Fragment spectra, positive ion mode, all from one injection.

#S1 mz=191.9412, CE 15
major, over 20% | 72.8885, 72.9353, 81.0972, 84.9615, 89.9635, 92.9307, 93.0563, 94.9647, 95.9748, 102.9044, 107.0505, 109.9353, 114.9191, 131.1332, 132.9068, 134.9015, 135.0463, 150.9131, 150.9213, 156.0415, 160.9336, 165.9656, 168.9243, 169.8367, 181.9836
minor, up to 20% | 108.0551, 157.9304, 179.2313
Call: Likely inorganic or metal-containing ion. This scan alone may not settle the call. Retention time: 1.3 min.

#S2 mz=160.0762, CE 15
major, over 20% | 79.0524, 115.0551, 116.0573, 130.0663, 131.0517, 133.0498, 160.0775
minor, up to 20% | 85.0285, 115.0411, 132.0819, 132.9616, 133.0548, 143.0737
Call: Ion formula C10H10NO+; adduct and structure open. This scan alone may not settle the call. Retention time: 1.0 min.

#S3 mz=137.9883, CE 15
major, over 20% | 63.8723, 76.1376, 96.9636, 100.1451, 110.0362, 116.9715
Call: Likely inorganic or metal-containing ion. This scan alone may not settle the call. Retention time: 1.5 min.

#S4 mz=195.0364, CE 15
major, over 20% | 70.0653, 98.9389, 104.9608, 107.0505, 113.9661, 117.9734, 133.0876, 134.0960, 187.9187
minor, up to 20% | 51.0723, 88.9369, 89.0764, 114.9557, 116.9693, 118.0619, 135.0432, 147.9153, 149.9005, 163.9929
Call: Likely inorganic or metal-containing ion. This scan alone may not settle the call. Retention time: 2.2 min.

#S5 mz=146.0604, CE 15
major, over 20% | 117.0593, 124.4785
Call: Ion formula C9H8NO+; adduct and structure open. This scan alone may not settle the call. Much of the strong signal is not assigned to this ion. Retention time: 1.1 min.

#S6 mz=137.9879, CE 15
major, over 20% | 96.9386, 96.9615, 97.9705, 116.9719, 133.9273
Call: Likely inorganic or metal-containing ion. This scan alone may not settle the call. Retention time: 2.1 min.

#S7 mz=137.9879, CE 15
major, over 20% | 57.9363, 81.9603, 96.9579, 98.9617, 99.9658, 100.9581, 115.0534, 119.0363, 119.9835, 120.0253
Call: Likely inorganic or metal-containing ion. This scan alone may not settle the call. Retention time: 1.3 min.

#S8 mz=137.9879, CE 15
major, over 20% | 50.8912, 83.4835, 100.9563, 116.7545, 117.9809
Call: Likely inorganic or metal-containing ion. This scan alone may not settle the call. Retention time: 1.4 min.

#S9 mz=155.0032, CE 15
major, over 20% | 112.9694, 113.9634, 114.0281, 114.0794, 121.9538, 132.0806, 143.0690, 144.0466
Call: Likely inorganic or metal-containing ion. This scan alone may not settle the call. Retention time: 1.7 min.

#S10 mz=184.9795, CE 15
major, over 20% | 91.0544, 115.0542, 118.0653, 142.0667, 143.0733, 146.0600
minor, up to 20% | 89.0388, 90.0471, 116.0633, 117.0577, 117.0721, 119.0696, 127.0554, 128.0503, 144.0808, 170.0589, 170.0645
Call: Not annotated. Retention time: 1.0 min.

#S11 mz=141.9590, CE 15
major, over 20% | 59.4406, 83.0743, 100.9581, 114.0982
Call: Likely inorganic or metal-containing ion. This scan alone may not settle the call. Retention time: 1.9 min.

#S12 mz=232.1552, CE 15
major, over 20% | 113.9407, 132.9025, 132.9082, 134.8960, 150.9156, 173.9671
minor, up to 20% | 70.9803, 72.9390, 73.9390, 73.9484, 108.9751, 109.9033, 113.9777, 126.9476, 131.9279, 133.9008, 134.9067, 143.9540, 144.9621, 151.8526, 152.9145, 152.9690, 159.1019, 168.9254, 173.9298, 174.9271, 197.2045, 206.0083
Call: Tentative composition C11H22NO4+. This scan alone may not settle the call. Much of the strong signal is not assigned to this ion. Retention time: 1.1 min.

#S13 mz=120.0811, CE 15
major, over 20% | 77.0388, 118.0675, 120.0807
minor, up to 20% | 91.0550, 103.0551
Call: Ion formula C8H10N+; adduct and structure open. Retention time: 1.9 min.
Fragment ions: m/z 77.0388 C6H5+ (loss of C2H5N) | m/z 91.0550 C7H7+ (loss of CH3N) | m/z 103.0551 C8H7+ (loss of NH3) | m/z 120.0807 precursor

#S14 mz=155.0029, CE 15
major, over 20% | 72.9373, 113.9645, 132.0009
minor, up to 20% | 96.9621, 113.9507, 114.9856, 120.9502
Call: Likely inorganic or metal-containing ion. Retention time: 1.3 min.

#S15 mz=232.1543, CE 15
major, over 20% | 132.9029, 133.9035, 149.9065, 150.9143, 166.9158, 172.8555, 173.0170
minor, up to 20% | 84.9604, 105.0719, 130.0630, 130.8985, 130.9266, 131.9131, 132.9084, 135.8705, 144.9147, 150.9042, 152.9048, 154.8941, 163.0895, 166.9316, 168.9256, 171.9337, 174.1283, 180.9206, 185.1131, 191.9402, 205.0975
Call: Ion formula C11H22NO4+; adduct and structure open. This scan alone may not settle the call. Much of the strong signal is not assigned to this ion. Retention time: 2.1 min.

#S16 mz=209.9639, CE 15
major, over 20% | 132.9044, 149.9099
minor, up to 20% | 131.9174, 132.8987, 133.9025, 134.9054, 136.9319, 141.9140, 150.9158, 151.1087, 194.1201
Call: Likely inorganic or metal-containing ion. Retention time: 1.7 min.

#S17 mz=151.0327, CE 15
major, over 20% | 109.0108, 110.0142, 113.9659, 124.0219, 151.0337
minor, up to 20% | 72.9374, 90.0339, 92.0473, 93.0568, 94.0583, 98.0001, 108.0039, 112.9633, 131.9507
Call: Likely formula C7H6N2S ([M+H]+, ion C7H7N2S+). Retention time: 2.3 min.
Chance of each structure for C7H6N2S [M+H]+: 39% 2-Aminobenzothiazole, Nc1nc2ccccc2s1 | 61% something else
Fragment ions: m/z 90.0339 C6H4N+ (loss of CH3NS) | m/z 93.0568 C6H7N+• | m/z 109.0108 C6H5S+ (loss of CH2N2) | m/z 124.0219 C6H6NS+ (loss of HCN) | m/z 151.0337 precursor

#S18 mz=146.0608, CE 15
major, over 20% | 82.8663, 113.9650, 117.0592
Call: Ion formula C9H8NO+; adduct and structure open. May be an in-source fragment. Much of the strong signal is not assigned to this ion. Retention time: 1.2 min.

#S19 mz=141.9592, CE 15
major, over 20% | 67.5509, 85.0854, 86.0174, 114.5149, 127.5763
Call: Likely inorganic or metal-containing ion. This scan alone may not settle the call. Retention time: 1.4 min.

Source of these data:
Acquired on: Waters SYNAPT G2-S
